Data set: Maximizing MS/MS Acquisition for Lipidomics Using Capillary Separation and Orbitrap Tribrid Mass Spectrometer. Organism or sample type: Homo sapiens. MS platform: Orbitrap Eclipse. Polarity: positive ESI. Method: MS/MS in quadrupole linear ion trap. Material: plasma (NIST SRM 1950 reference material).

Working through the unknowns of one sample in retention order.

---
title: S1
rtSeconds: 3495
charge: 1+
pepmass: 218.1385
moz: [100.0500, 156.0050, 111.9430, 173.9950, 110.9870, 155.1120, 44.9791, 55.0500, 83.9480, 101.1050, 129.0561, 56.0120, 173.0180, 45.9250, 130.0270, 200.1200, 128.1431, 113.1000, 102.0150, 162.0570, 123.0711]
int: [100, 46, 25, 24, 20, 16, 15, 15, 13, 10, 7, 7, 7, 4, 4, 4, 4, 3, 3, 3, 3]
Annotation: Tentative composition C10H20NO4+. Much of the strong signal is not assigned to this ion.

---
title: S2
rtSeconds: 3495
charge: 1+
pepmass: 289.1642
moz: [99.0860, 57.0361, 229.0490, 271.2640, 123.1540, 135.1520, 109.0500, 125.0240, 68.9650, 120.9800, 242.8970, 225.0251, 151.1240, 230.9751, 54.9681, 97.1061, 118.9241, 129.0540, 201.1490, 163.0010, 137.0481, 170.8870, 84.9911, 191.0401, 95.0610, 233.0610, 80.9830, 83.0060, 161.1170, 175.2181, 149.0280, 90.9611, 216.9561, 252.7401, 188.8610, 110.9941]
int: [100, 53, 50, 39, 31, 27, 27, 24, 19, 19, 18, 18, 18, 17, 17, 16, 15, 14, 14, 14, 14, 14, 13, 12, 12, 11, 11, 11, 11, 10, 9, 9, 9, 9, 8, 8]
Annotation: No formula scored well. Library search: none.

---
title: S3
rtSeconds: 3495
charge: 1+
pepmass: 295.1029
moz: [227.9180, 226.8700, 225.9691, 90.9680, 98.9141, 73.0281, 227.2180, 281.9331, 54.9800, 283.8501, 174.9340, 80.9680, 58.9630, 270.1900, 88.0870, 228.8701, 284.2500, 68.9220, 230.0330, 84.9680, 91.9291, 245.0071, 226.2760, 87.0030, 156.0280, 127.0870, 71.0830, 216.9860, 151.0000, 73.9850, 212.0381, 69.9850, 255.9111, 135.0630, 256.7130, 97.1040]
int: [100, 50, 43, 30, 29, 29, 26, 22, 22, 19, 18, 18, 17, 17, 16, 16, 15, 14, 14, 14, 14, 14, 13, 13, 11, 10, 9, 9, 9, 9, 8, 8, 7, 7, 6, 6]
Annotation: No formula scored well. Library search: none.

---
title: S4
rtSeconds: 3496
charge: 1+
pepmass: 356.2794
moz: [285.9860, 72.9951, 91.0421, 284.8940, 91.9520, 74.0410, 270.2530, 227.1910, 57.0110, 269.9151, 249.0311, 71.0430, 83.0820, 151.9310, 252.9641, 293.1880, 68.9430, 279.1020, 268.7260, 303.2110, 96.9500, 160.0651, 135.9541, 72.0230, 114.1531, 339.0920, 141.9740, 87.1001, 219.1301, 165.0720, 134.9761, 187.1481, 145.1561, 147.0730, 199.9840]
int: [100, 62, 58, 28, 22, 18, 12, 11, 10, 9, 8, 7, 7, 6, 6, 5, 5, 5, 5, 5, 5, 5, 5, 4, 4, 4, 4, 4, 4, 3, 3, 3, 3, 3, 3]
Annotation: Tentative composition C20H38NO4+. Much of the strong signal is not assigned to this ion.

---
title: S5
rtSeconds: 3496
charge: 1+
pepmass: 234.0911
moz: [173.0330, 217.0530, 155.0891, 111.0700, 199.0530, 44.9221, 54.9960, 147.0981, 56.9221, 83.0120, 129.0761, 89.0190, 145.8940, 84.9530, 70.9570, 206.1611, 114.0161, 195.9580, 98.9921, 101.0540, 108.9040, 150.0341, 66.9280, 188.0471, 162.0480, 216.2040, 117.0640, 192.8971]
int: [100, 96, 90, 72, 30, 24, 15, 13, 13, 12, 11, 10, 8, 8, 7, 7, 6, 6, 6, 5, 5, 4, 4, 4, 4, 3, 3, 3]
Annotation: Losses from the precursor: H2O + NH3 to 199.0530. No formula scored well. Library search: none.

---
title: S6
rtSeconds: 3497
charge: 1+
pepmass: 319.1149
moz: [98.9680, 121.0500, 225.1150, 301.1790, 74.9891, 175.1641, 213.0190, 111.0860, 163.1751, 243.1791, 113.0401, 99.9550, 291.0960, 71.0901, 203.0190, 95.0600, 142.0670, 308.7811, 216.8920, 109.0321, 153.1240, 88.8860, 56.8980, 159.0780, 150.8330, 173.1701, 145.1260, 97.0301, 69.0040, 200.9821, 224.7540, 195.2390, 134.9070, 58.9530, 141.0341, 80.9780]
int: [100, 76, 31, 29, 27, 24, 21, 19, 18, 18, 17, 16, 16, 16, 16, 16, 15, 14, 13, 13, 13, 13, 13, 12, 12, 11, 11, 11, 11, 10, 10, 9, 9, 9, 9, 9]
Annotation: Tentative composition C15H20NaO6+.

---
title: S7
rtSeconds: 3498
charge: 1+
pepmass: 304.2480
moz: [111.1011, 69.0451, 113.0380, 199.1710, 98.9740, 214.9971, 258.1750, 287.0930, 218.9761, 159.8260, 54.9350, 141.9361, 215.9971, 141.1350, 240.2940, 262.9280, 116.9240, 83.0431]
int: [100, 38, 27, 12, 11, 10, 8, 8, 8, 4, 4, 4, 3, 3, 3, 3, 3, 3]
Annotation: Ion formula C16H34NO4+; adduct and structure open. This scan alone may not settle the call. Much of the strong signal is not assigned to this ion.

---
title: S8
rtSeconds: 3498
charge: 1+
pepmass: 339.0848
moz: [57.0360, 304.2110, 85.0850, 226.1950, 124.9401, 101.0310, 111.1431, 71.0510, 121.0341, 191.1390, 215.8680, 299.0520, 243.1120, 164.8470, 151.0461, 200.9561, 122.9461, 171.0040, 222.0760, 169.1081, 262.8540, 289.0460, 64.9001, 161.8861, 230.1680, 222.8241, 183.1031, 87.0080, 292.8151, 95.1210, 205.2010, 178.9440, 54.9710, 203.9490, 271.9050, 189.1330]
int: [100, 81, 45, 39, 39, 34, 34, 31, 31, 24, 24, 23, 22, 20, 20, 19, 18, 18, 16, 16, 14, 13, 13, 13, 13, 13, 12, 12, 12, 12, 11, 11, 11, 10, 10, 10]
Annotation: No formula scored well. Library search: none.

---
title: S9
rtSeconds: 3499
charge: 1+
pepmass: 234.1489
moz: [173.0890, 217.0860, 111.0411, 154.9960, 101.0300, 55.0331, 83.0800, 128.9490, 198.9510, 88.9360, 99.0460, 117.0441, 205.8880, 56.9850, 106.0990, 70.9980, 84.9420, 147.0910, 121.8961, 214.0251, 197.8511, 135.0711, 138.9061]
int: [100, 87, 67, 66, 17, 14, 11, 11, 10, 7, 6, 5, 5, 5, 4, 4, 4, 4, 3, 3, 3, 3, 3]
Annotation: Tentative composition C14H20NO2+. Much of the strong signal is not assigned to this ion.

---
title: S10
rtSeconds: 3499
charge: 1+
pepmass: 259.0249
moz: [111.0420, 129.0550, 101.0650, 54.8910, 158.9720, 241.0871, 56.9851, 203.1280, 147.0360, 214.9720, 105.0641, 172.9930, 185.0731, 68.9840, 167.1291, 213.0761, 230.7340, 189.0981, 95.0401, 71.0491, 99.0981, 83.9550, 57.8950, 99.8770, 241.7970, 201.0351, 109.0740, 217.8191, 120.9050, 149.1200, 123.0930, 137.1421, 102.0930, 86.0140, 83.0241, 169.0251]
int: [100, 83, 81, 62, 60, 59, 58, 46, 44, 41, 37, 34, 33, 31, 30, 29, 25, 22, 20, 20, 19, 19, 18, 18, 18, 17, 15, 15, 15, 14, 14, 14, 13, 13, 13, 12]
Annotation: No formula scored well. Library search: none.

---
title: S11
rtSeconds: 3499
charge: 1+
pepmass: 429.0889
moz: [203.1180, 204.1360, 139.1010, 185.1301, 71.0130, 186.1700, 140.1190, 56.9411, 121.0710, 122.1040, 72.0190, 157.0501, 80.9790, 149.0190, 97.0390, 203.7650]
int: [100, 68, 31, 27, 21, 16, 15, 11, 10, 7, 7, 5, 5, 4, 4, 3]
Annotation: No formula scored well. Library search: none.

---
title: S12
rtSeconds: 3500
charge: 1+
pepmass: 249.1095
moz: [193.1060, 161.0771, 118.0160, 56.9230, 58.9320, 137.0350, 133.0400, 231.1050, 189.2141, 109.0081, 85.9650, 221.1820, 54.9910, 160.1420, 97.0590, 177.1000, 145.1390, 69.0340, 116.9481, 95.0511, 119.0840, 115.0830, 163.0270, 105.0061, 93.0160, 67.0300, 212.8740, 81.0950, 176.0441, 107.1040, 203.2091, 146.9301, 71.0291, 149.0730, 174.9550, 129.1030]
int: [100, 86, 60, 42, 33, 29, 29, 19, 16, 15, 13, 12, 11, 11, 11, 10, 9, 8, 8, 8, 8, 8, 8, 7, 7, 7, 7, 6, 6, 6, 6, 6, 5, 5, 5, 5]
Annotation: Ion formula C12H18NaO4+; adduct and structure open. This ion alone may not settle the call. Much of the strong signal is not assigned to this ion.

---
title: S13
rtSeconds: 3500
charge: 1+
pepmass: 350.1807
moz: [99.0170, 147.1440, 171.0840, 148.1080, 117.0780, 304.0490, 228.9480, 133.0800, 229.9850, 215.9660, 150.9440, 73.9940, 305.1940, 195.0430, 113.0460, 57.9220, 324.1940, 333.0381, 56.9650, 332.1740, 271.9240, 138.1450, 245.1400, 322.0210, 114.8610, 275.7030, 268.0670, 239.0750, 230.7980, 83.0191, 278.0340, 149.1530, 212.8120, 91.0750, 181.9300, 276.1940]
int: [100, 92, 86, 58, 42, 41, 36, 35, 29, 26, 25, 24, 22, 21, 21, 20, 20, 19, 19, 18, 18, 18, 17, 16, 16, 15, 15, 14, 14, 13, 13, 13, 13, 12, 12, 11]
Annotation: No formula scored well. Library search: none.

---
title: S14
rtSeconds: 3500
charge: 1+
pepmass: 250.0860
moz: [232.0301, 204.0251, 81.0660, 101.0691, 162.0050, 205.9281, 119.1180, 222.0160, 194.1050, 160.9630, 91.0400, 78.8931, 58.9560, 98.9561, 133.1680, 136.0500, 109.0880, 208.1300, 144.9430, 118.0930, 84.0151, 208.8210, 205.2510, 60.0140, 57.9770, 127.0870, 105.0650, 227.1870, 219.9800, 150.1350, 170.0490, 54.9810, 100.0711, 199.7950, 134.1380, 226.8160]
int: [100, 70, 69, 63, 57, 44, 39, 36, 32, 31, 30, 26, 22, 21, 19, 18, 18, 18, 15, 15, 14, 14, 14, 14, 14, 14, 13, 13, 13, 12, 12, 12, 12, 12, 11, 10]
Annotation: No formula scored well. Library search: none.

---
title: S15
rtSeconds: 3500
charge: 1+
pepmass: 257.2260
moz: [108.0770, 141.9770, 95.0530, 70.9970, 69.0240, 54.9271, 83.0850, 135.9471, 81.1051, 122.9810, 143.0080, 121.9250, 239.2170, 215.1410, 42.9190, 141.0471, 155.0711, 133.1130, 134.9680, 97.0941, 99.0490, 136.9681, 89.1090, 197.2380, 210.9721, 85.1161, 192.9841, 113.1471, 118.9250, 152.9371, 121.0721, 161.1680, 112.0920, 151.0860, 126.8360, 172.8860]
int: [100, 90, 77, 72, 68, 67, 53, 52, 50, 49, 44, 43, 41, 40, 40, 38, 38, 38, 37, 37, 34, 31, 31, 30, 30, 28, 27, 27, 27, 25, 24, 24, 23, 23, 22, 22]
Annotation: No formula scored well. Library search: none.

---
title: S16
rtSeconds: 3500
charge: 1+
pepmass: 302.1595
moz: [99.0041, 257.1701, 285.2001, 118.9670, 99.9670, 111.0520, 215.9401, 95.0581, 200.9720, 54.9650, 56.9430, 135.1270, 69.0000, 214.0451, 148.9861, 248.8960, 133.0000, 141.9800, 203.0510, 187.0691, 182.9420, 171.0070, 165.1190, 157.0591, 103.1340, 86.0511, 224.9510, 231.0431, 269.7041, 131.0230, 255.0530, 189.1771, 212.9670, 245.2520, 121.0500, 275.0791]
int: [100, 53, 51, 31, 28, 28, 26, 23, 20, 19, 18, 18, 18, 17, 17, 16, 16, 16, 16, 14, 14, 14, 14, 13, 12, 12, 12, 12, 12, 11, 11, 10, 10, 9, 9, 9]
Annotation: Ion formula C14H24NO6+; adduct and structure open. This scan alone may not settle the call. Much of the strong signal is not assigned to this ion.
